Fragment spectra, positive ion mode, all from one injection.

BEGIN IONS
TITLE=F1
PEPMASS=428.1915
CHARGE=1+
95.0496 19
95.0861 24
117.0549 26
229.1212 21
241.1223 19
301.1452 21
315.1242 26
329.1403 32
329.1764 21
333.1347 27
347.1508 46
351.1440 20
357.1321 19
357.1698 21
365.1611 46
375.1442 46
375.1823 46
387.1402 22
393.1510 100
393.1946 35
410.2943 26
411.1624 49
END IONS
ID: Likely formula C20H26O9 ([M+NH4]+, ion C20H30NO9+). Elutes at 5.4 min.

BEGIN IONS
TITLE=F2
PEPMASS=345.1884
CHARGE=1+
81.0706 2
93.0703 2
109.0652 2
147.0804 2
153.0884 13 C7H14NaO2+
175.1115 4 C12H15O+
183.0992 6 C8H16NaO3+
273.1317 18 C11H22NaO6+ (C4H8O lost)
273.1675 58 C12H26NaO5+ (C3H4O2 lost)
287.1463 2
310.1363 2
327.0811 4
327.1266 2
327.1608 3
345.1882 100 C15H30NaO7+ (precursor)
END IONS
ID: Likely formula C15H30O7 ([M+Na]+, ion C15H30NaO7+). A better scan would help confirm this. Elutes at 5.4 min.
Possible structures for C15H30O7 [M+Na]+ (probability): CCCCOCCOCCOCCOCCOCCC(=O)O, p=0.09; CC(O)COC(C)COC(C)COC(C)COCCC(=O)O, p=0.09; CC(O)COC(C)COC(C)COC(C)COC(C)C(=O)O (in silico), p=0.06; not listed, p=0.76

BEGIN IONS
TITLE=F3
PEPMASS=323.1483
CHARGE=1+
83.0497 15 C5H7O+
103.0758 13 C5H11O2+
107.0858 15 C8H11+
109.0651 15 C7H9O+
131.0704 94 C6H11O3+
159.1167 14 C12H15+
171.1167 15 C13H15+
175.1116 14 C12H15O+
203.1059 13
213.1275 14 C15H17O+
217.1216 21 C14H17O2+
231.1368 14
245.1155 21
259.1336 27 C16H19O3+ (CH2O2 + H2O lost)
263.1290 15 C15H19O4+ (C2H4O2 lost)
277.1451 17
287.1284 20 C17H19O4+ (2 H2O lost)
287.1644 19
291.1319 14
305.1396 34 C17H21O5+ (H2O lost)
305.1761 18
323.1480 100 C17H23O6+ (precursor)
END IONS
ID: Likely formula C17H22O6 ([M+H]+, ion C17H23O6+). Elutes at 5.5 min.

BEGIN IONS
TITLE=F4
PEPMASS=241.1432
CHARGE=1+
95.0860 26 C7H11+
99.0444 22 C5H7O2+
107.0859 100 C8H11+
116.1072 30
119.0857 43 C9H11+
121.1013 45 C9H13+
123.0806 45 C8H11O+
125.0962 71 C8H13O+
135.1168 27 C10H15+
137.0961 30 C9H13O+
145.1011 34 C11H13+ (C2H8O4 lost)
147.0805 26 C10H11O+ (C3H10O3 lost)
149.0960 23 C10H13O+ (C3H8O3 lost)
159.1167 51 C12H15+ (CH6O4 lost)
163.1116 88 C11H15O+ (C2H6O3 lost)
165.0910 40 C10H13O2+ (C3H8O2 lost)
177.1274 46 C12H17O+ (CH2O2 + H2O lost)
181.0861 21 C10H13O3+ (C3H8O lost)
181.1219 45 C11H17O2+ (C2H4O2 lost)
205.1222 82 C13H17O2+ (2 H2O lost)
223.1326 91 C13H19O3+ (H2O lost)
241.1427 46 C13H21O4+ (precursor)
END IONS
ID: Likely formula C13H20O4 ([M+H]+, ion C13H21O4+). Elutes at 5.5 min.

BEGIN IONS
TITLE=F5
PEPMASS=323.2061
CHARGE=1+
103.0758 15 C5H11O2+
109.0653 6 C7H9O+
117.0911 7 C6H13O2+
131.0704 100 C6H11O3+
145.1010 6 C11H13+
157.1013 6 C12H13+
159.1167 5 C12H15+
161.0961 5 C11H13O+
171.1168 5 C13H15+
175.1114 6 C12H15O+
199.1117 6
203.1062 7
217.1221 9
227.1059 5
231.1371 6
245.1162 9
259.1325 10
277.1425 8
287.1283 8
287.1641 9
305.1396 14
305.1764 8
END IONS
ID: Best ion formula, uncertain: C15H31O7+. Elutes at 5.5 min.

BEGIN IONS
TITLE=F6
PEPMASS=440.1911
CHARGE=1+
95.0496 22 C6H7O+
109.0651 26 C7H9O+
151.0750 23 C9H11O2+
173.0954 24 C12H13O+
267.1380 19 C18H19O2+
299.1281 32 C18H19O4+
313.1436 25 C19H21O4+
327.1229 23 C19H19O5+
331.1539 29 C19H23O5+
341.1413 32
341.1716 33
345.1333 28 C19H21O6+ (C2H9NO3 lost)
359.1484 56 C20H23O6+ (CH7NO3 lost)
359.1861 35
363.1432 24 C19H23O7+ (C2H7NO2 lost)
369.1720 23
377.1591 51 C20H25O7+ (CH5NO2 lost)
387.1425 43
387.1807 59
405.1491 100
405.1928 45
423.1603 75
END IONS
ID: Likely formula C21H26O9 ([M+NH4]+, ion C21H30NO9+). Elutes at 5.5 min.

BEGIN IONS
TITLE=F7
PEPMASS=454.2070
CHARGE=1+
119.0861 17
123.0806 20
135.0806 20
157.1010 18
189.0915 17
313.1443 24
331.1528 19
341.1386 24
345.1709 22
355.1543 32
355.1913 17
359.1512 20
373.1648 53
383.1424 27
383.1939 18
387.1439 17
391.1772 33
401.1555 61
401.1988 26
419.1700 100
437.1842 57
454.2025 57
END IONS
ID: Precursor loses H2O + NH3 to 419.1700. Low-mass fragments fit 157.1010 C12H13+, 135.0806 C9H11O+, 123.0806 C8H11O+, 119.0861 C9H11+. Formula: undetermined. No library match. Elutes at 5.6 min.

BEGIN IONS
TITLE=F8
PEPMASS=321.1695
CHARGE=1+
107.0860 17 C8H11+
131.0703 21 C6H11O3+
135.0804 17 C9H11O+
145.1012 20 C11H13+
149.0957 16 C10H13O+
159.1169 17 C12H15+
171.1169 17 C13H15+
173.0958 20 C12H13O+
187.1114 18 C13H15O+
215.1066 19 C14H15O2+
215.1425 18 C15H19O+
219.1004 17
229.1196 17
243.1371 20
257.1532 34 C17H21O2+ (CH2O2 + H2O lost)
261.1473 27
275.1317 16
285.1487 33 C18H21O3+ (2 H2O lost)
289.1145 19
303.1255 35
303.1604 57 C18H23O4+ (H2O lost)
321.1708 100 C18H25O5+ (precursor)
END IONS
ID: Likely formula C18H24O5 ([M+H]+, ion C18H25O5+). Elutes at 5.7 min.

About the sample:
Source given for the study: environmental samples
MS platform: Q Exactive
Preparation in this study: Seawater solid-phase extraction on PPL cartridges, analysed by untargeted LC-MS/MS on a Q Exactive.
Material: coastal sea water DOM
Extract: PPL solid-phase extraction
Dataset: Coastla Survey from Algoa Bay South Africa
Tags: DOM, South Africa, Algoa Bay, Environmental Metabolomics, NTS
